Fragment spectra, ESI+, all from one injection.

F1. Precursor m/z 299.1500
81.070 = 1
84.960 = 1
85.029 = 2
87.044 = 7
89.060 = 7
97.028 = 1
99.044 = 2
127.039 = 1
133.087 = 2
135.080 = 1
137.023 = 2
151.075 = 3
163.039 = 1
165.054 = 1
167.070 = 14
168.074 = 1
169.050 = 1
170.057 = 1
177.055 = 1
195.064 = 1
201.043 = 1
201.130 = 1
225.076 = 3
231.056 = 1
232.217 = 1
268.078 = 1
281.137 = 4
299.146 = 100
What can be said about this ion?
Tentative formulas, best first: C15H23O6+ 0.88. If right, neutral C15H22O6, [M+H]+. Under C15H23O6+: fragment formulas: 281.137 C15H21O5+, 225.076 C11H13O5+, 195.064 C10H11O4+, 169.050 C8H9O4+, 167.070 C9H11O3+, 165.054 C9H9O3+, 163.039 C9H7O3+, 151.075 C9H11O2+, 137.023 C7H5O3+, 135.080 C9H11O+, 133.087 C6H13O3+, 127.039 C6H7O3+, 99.044 C5H7O2+, 97.028 C5H5O2+, 89.060 C4H9O2+, 87.044 C4H7O2+, 85.029 C4H5O2+, 81.070 C6H9+. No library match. RT = 0.6 min

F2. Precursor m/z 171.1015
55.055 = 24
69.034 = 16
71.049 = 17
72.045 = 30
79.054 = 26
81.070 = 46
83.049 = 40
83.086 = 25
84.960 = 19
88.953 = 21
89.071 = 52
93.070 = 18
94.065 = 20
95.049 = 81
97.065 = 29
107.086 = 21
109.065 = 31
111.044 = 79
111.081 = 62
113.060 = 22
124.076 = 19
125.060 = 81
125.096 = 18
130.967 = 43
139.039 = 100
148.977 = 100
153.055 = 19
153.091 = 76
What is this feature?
C9H15O3+; most likely C9H14O3 as [M+H]+. No structure assigned. RT = 0.6 min.
Peak assignments: 153.091 C9H13O2+ loss of H2O; 125.096 C8H13O+ loss of CH2O2; 125.060 C7H9O2+ loss of C2H6O; 113.060 C6H9O2+ loss of C3H6O; 111.081 C7H11O+ loss of C2H4O2; 111.044 C6H7O2+ loss of C3H8O; 109.065 C7H9O+ loss of C2H6O2; 107.086 C8H11+ loss of CH2O2 + H2O; 97.065 C6H9O+ loss of C3H6O2; 95.049 C6H7O+ loss of C3H8O2; 93.070 C7H9+ loss of C2H6O3; 83.086 C6H11+ loss of C3H4O3; 83.049 C5H7O+ loss of C4H8O2; 81.070 C6H9+ loss of C3H6O3; 79.054 C6H7+ loss of C3H8O3; 71.049 C4H7O+; 69.034 C4H5O+; 55.055 C4H7+

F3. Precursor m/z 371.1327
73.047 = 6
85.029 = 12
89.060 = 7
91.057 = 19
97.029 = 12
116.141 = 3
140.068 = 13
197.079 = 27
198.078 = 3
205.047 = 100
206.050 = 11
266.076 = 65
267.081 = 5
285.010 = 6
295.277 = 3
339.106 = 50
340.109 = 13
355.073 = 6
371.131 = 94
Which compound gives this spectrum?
Losses from the precursor: CH4O to 339.106. By mass alone: 89.060 C4H9O2+, 85.029 C4H5O2+. Formula: undetermined. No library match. RT = 0.6 min

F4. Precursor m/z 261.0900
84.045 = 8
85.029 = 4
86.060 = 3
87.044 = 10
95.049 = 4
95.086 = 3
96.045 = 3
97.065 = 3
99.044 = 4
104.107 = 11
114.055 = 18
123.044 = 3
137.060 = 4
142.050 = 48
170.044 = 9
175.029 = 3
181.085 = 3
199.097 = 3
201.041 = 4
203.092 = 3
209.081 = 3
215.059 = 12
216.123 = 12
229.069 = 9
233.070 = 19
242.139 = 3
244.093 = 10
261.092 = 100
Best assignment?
By mass alone: 142.050 C6H8NO3+, 114.055 C5H8NO2+, 104.107 C5H14NO+, 95.086 C7H11+, 87.044 C4H7O2+, 86.060 C4H8NO+, 85.029 C4H5O2+, 84.045 C4H6NO+. Tentative formulas, best first: C10H17N2O4S+ 0.26. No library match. RT = 0.5 min

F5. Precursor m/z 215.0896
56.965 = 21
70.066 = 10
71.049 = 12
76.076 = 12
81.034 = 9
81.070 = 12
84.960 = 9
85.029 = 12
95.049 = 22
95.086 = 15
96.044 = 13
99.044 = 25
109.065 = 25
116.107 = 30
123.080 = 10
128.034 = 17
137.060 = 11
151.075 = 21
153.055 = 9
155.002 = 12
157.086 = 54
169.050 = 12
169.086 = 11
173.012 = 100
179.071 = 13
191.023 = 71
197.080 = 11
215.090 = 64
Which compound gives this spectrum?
Losses from the precursor: H2O to 197.080. By mass alone: 85.029 C4H5O2+, 76.076 C3H10NO+, 71.049 C4H7O+, 70.066 C4H8N+. Formula: undetermined. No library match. RT = 0.5 min

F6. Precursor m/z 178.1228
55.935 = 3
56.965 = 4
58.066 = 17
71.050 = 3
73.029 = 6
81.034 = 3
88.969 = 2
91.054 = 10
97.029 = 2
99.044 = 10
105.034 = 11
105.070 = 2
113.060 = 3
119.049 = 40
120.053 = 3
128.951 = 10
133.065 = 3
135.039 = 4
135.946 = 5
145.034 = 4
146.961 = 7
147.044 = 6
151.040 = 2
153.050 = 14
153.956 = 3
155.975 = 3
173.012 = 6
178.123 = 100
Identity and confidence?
[M]+ of C11H16NO; a weak lead is trimethyl(phenacyl)azanium, C[N+](C)(C)CC(=O)c1ccccc1 or something close to it. RT = 0.5 min.
Peak assignments: 178.123 C11H16NO+ (precursor); 133.065 C9H9O+ loss of C2H7N; 119.049 C8H7O+ loss of C3H9N; 105.070 C8H9+ loss of C3H7NO; 105.034 C7H5O+ loss of C4H11N; 91.054 C7H7+ loss of C4H9NO; 81.034 C5H5O+ loss of C6H11N; 71.050 C4H7O+; 58.066 C3H8N+
Chance of each structure for C11H16NO [M]+: trimethyl(phenacyl)azanium, C[N+](C)(C)CC(=O)c1ccccc1, p=0.49; not listed, p=0.51

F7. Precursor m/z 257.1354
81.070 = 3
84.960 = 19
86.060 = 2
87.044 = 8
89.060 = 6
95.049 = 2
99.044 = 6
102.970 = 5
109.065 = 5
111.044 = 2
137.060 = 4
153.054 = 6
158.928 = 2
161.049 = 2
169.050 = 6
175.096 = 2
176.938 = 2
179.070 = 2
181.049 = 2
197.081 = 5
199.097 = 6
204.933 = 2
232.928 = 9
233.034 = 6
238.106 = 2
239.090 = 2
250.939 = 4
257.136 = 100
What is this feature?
By mass alone: 89.060 C4H9O2+, 87.044 C4H7O2+, 86.060 C4H8NO+, 81.070 C6H9+. Formula: undetermined. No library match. RT = 0.6 min

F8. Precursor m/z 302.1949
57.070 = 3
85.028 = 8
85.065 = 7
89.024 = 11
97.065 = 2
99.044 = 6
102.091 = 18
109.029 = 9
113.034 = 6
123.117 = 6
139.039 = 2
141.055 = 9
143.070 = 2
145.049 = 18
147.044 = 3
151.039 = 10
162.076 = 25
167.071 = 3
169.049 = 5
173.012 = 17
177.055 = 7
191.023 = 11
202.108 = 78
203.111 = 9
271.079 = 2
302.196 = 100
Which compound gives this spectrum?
Best ion formula, uncertain: C15H28NO5+. RT = 0.5 min.
Peak assignments: 302.196 C15H28NO5+ (precursor); 202.108 C9H16NO4+; 162.076 C6H12NO4+; 151.039 C8H7O3+; 145.049 C6H9O4+; 141.055 C7H9O3+; 123.117 C9H15+; 109.029 C6H5O2+; 102.091 C5H12NO+; 99.044 C5H7O2+; 89.024 C3H5O3+; 85.065 C5H9O+; 85.028 C4H5O2+
Chance of each structure for C15H27NO5 [M+H]+: CC1(C)CC(O)CC(C)(C)N1CCOC(=O)CCC(=O)O, p=0.22; CC1(C)CC(O)CC(C)(C)N1CCOC(=O)CCOC=O, p=0.08; not listed, p=0.70

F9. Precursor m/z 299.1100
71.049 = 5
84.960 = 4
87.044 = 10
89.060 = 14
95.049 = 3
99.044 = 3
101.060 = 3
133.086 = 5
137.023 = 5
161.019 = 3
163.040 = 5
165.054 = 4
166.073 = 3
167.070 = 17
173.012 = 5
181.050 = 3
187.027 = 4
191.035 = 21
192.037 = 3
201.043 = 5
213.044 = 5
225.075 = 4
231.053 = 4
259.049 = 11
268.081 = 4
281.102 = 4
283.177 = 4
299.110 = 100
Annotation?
Best ion formula, uncertain: C12H20NaO7+. This scan alone may not settle the call. RT = 0.5 min.
Peak assignments: 299.110 C12H20NaO7+ (precursor); 225.075 C11H13O5+ loss of CH7NaO2; 181.050 C9H9O4+; 167.070 C9H11O3+; 165.054 C9H9O3+; 163.040 C9H7O3+; 137.023 C7H5O3+; 133.086 C6H13O3+; 101.060 C5H9O2+; 99.044 C5H7O2+; 95.049 C6H7O+; 89.060 C4H9O2+; 87.044 C4H7O2+; 71.049 C4H7O+
Chance of each structure for C12H20O7 [M+Na]+: Triethyl citrate, CCOC(=O)CC(O)(CC(=O)OCC)C(=O)OCC, p=0.24; 3R-[3R-(3R-Hydroxybutyryloxy)-butyryloxy)buteric acid, CC(O)CC(=O)OC(C)CC(=O)OC(C)CC(=O)O, p=0.03; not listed, p=0.73

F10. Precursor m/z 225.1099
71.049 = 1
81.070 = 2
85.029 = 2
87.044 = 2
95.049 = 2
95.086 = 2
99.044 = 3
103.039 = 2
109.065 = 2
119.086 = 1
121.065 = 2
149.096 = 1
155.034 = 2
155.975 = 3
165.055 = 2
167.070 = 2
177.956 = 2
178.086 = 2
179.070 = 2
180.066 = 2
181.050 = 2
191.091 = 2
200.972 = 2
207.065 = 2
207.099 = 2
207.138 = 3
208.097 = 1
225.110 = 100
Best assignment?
Best ion formula, uncertain: C10H18NaO4+. This scan alone may not settle the call. RT = 0.5 min

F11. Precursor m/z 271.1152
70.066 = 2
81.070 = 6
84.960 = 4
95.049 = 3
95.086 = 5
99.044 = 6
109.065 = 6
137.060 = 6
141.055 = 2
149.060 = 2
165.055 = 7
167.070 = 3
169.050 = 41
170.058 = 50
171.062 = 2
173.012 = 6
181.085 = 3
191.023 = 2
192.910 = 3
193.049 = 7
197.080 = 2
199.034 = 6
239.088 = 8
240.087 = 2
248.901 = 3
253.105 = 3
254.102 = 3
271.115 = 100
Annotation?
C11H20NaO6+; most likely C11H20O6 as [M+Na]+. No structure assigned. This scan alone may not settle the call. RT = 0.6 min.
Peak assignments: 271.115 C11H20NaO6+ (precursor); 253.105 C11H18NaO5+ loss of H2O; 239.088 C10H16NaO5+ loss of CH4O; 181.085 C10H13O3+ loss of CH7NaO3; 170.058 C8H10O4+•; 169.050 C8H9O4+; 167.070 C9H11O3+; 165.055 C9H9O3+; 149.060 C9H9O2+; 141.055 C7H9O3+; 137.060 C8H9O2+; 109.065 C7H9O+; 99.044 C5H7O2+; 95.086 C7H11+; 95.049 C6H7O+; 81.070 C6H9+

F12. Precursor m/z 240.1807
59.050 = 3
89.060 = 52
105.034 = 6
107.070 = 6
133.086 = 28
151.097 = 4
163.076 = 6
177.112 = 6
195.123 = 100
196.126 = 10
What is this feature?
Likely 3,6,9,12-Tetraoxatetradecan-1-ol, CCOCCOCCOCCOCCO (C10H22O5, [M+NH4]+). Likely class: Organooxygen compounds. RT = 0.6 min.
Peak assignments: 195.123 C8H19O5+ loss of C2H7N; 177.112 C8H17O4+ loss of C2H9NO; 151.097 C6H15O4+ (piece *OCCOCCOCCO); 107.070 C4H11O3+ (piece *OCCOCCO); 89.060 C4H9O2+
Chance of each structure for C10H22O5 [M+NH4]+: 3,6,9,12-Tetraoxatetradecan-1-ol, CCOCCOCCOCCOCCO, p=0.73; not listed, p=0.27

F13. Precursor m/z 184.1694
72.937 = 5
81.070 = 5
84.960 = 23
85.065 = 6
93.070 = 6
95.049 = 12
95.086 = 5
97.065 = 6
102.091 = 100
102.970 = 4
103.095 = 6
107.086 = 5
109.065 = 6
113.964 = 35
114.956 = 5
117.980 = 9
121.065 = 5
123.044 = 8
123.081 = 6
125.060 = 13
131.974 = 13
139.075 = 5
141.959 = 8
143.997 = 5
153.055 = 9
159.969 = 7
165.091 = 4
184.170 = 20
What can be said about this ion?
C11H22NO+; most likely C11H21NO as [M+H]+. No structure assigned. RT = 0.6 min.
Peak assignments: 184.170 C11H22NO+ (precursor); 107.086 C8H11+ loss of C3H11NO; 102.091 C5H12NO+ loss of C6H10; 97.065 C6H9O+ loss of C5H13N; 95.086 C7H11+ loss of C4H11NO; 95.049 C6H7O+ loss of C5H15N; 93.070 C7H9+ loss of C4H13NO; 85.065 C5H9O+ loss of C6H13N; 81.070 C6H9+

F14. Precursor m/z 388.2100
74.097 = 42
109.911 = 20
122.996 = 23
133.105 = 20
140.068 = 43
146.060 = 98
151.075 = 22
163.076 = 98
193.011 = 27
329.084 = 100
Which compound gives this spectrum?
Best ion formula, uncertain: C22H30NO5+. This scan alone may not settle the call. RT = 0.6 min.
Peak assignments: 163.076 C10H11O2+; 151.075 C9H11O2+; 146.060 C9H8NO+; 74.097 C4H12N+

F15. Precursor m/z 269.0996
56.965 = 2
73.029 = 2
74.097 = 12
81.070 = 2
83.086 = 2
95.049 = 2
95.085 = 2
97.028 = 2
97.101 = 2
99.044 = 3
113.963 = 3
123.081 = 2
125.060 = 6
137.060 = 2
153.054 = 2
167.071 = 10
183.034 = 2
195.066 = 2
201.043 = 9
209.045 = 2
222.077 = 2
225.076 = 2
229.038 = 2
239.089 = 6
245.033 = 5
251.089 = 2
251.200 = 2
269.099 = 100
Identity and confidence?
Best ion formula, uncertain: C11H18NaO6+. This scan alone may not settle the call. RT = 0.6 min.
Peak assignments: 269.099 C11H18NaO6+ (precursor); 251.089 C11H16NaO5+ loss of H2O; 239.089 C10H16NaO5+ loss of CH2O; 195.066 C10H11O4+ loss of CH7NaO2; 167.071 C9H11O3+; 153.054 C8H9O3+; 137.060 C8H9O2+; 125.060 C7H9O2+; 123.081 C8H11O+; 99.044 C5H7O2+; 97.101 C7H13+; 97.028 C5H5O2+; 95.085 C7H11+; 95.049 C6H7O+; 83.086 C6H11+; 81.070 C6H9+; 73.029 C3H5O2+

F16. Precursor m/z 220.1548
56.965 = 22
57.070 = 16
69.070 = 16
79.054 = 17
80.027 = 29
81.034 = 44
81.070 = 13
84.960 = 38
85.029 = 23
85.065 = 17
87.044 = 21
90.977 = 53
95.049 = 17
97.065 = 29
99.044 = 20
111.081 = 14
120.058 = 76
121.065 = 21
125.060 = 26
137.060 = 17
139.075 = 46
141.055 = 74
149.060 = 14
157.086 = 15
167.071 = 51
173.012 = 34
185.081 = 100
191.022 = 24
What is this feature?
By mass alone: 87.044 C4H7O2+, 69.070 C5H9+, 57.070 C4H9+. Formula: undetermined. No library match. RT = 0.6 min

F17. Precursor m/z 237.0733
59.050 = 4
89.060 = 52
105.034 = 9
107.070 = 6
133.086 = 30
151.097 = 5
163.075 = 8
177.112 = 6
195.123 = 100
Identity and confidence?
Best ion formula, uncertain: C10H14NaO5+. This ion alone may not settle the call. Much of the strong signal is not assigned to this ion. RT = 0.6 min

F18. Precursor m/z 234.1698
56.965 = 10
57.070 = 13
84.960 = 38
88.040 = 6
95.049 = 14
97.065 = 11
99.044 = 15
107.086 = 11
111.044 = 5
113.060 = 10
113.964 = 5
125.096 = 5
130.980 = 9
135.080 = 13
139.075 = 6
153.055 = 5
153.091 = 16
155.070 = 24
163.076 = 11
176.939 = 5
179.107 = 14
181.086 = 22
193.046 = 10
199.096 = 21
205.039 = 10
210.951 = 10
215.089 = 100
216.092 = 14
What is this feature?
Best ion formula, uncertain: C11H24NO4+. This scan alone may not settle the call. RT = 0.6 min

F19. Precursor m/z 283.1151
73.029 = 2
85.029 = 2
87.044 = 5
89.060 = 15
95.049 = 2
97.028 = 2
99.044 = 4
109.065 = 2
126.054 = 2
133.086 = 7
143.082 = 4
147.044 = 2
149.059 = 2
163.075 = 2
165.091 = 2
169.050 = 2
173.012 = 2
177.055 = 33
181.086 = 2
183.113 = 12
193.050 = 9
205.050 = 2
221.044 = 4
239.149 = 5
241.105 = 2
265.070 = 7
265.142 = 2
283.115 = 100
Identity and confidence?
C12H20NaO6+; most likely C12H20O6 as [M+Na]+. No structure assigned. RT = 0.5 min.
Peak assignments: 283.115 C12H20NaO6+ (precursor); 241.105 C10H18NaO5+ loss of C2H2O; 181.086 C10H13O3+; 177.055 C10H9O3+; 169.050 C8H9O4+; 165.091 C10H13O2+; 163.075 C10H11O2+; 149.059 C9H9O2+; 147.044 C9H7O2+; 133.086 C6H13O3+; 109.065 C7H9O+; 99.044 C5H7O2+; 97.028 C5H5O2+; 95.049 C6H7O+; 89.060 C4H9O2+; 87.044 C4H7O2+; 85.029 C4H5O2+; 73.029 C3H5O2+

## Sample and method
Species: Homo sapiens
MS platform: Q Exactive
This injection: material: arm skin swab; extract: ethanol-water (9:1); time: day 5; method: C18 reverse phase, positive ESI, Q Exactive
Tags: SEED, untargeted metabolomics, fecal
